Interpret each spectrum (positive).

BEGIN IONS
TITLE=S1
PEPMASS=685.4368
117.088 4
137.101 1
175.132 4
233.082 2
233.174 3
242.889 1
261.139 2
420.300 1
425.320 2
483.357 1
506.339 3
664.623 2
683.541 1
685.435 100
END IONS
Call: Ion formula C42H63NaO4P+; adduct and structure open. Another ion of the same compound would help confirm this. Retention time: 6.3 min.

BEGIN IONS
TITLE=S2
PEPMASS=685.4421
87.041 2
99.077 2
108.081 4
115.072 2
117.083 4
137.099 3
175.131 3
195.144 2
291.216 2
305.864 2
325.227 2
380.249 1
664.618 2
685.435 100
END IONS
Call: Ion formula C42H63NaO4P+; adduct and structure open. Another ion of the same compound would help confirm this. Retention time: 6.4 min.

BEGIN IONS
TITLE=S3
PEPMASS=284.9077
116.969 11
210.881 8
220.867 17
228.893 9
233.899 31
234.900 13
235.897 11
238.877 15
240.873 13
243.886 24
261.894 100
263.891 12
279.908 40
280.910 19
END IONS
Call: Likely inorganic or metal-containing ion. This scan alone may not settle the call. Retention time: 6.8 min.

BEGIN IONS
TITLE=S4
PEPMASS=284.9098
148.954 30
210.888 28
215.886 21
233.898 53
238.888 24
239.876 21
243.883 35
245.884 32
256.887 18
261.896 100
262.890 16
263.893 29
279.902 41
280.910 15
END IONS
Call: Likely inorganic or metal-containing ion. This scan alone may not settle the call. Retention time: 7.1 min.

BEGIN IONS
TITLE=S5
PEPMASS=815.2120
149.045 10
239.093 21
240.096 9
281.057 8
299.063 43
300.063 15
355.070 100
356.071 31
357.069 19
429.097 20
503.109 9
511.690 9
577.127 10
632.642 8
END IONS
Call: Likely siloxane background ion. Retention time: 6.8 min.

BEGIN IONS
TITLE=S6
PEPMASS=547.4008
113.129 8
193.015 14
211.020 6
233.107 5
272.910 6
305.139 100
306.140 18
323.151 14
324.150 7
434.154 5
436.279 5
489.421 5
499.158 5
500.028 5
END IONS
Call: Tentatively Tris(2-ethylhexyl)trimellitate, CCCCC(CC)COC(=O)c1ccc(C(=O)OCC(CC)CCCC)c(C(=O)OCC(CC)CCCC)c1 or a related isomer (C33H54O6, [M+H]+). This scan alone may not settle the call. Retention time: 7.1 min.
Peak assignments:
  305.139 = C17H21O5+
  323.151 = C17H23O6+
Possible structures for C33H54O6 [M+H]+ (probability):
  Tris(2-ethylhexyl)trimellitate, CCCCC(CC)COC(=O)c1ccc(C(=O)OCC(CC)CCCC)c(C(=O)OCC(CC)CCCC)c1 (28%)
  tris(2-methylheptyl) benzene-1,2,4-tricarboxylate, CCCCCC(C)COC(=O)c1ccc(C(=O)OCC(C)CCCCC)c(C(=O)OCC(C)CCCCC)c1 (17%)
  trioctyl benzene-1,2,4-tricarboxylate, CCCCCCCCOC(=O)c1ccc(C(=O)OCCCCCCCC)c(C(=O)OCCCCCCCC)c1 (13%)
  CCCCCC(C)COC(=O)c1ccc(C(=O)OCCC(C)CCCC)c(C(=O)OCCCCC(C)CC)c1 (4%)
  none of these (38%)

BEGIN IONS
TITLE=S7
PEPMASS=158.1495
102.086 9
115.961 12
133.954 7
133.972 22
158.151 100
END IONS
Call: Likely inorganic or metal-containing ion. This scan alone may not settle the call. Retention time: 6.6 min.

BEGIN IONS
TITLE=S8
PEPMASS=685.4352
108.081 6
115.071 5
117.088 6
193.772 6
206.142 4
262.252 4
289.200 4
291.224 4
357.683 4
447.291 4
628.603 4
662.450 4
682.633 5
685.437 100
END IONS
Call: Ion formula C42H63NaO4P+; adduct and structure open. Another ion of the same compound would help confirm this. Retention time: 6.3 min.

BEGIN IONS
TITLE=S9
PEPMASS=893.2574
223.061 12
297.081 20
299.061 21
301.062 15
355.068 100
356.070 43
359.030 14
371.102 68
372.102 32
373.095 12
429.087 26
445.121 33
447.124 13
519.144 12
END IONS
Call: Likely siloxane background ion. This scan alone may not settle the call. Retention time: 6.8 min.

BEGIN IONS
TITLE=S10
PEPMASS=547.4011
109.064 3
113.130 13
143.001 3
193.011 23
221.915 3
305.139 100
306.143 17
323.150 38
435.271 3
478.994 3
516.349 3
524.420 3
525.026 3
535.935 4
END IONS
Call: C33H55O6+; most likely C33H54O6 as [M+H]+. No structure assigned. Retention time: 7.2 min.
Peak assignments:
  193.011 = C9H5O5+
  305.139 = C17H21O5+
  323.150 = C17H23O6+
Possible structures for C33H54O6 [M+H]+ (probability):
  Tris(2-ethylhexyl)trimellitate, CCCCC(CC)COC(=O)c1ccc(C(=O)OCC(CC)CCCC)c(C(=O)OCC(CC)CCCC)c1 (30%)
  trioctyl benzene-1,2,4-tricarboxylate, CCCCCCCCOC(=O)c1ccc(C(=O)OCCCCCCCC)c(C(=O)OCCCCCCCC)c1 (14%)
  tris(6-methylheptyl) benzene-1,2,4-tricarboxylate, CC(C)CCCCCOC(=O)c1ccc(C(=O)OCCCCCC(C)C)c(C(=O)OCCCCCC(C)C)c1 (9%)
  trioctan-2-yl benzene-1,2,4-tricarboxylate, CCCCCCC(C)OC(=O)c1ccc(C(=O)OC(C)CCCCCC)c(C(=O)OC(C)CCCCCC)c1 (4%)
  none of these (43%)

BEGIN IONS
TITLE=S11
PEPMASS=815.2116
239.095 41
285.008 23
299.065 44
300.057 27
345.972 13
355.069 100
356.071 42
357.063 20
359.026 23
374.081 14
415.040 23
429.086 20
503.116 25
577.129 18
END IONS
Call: Likely siloxane background ion. This scan alone may not settle the call. Retention time: 6.8 min.

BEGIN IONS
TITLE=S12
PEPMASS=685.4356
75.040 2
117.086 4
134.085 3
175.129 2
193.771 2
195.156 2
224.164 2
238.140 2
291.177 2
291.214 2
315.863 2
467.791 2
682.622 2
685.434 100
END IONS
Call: Ion formula C42H63NaO4P+; adduct and structure open. Another ion of the same compound would help confirm this. Retention time: 6.3 min.

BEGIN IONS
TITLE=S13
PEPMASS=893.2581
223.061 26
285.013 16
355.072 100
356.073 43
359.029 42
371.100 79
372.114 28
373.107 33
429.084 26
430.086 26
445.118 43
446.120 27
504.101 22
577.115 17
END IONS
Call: Likely siloxane background ion. This scan alone may not settle the call. Retention time: 6.8 min.

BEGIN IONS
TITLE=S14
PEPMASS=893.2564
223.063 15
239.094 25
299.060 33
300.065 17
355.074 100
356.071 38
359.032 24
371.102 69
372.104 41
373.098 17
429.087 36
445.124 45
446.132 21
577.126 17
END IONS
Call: Likely siloxane background ion. This scan alone may not settle the call. Retention time: 6.8 min.

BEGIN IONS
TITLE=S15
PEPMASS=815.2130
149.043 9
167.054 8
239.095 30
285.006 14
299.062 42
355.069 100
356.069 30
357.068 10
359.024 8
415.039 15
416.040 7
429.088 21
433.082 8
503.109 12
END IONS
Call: Likely siloxane background ion. Retention time: 6.8 min.

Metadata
Organism: Homo sapiens
Instrument: maXis
This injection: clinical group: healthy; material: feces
Project: DrugMetabolism
